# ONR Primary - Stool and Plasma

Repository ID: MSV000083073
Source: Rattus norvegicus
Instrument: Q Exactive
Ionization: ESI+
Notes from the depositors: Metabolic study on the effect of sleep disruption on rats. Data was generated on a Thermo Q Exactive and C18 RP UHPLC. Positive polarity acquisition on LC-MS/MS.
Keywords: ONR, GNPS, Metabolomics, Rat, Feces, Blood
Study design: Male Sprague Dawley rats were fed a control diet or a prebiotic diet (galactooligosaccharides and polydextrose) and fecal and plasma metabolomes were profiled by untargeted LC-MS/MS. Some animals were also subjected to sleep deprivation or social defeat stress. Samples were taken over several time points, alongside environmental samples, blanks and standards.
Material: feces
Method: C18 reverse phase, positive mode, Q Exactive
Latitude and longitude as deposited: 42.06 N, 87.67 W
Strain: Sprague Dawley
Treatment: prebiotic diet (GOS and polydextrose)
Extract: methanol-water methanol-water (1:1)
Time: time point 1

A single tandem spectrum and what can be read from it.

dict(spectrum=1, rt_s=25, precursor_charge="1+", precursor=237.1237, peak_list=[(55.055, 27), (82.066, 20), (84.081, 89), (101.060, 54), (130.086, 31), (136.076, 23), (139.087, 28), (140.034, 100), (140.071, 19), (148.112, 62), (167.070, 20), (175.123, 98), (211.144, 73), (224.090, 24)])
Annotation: Likely formula C12H16N2O3 ([M+H]+, ion C12H17N2O3+). This scan alone may not settle the call. (p = 0.74).
Assigned peaks: 175.123: C11H15N2+ loss of CH2O3; 167.070: C9H11O3+ loss of C3H6N2; 148.112: C10H14N+ loss of C2H3NO3; 140.071: C7H10NO2+ loss of C5H7NO; 140.034: C6H6NO3+ loss of C6H11N; 139.087: C7H11N2O+ loss of C5H6O2; 136.076: C8H10NO+; 130.086: C6H12NO2+; 101.060: C5H9O2+; 84.081: C5H10N+; 82.066: C5H8N+; 55.055: C4H7+
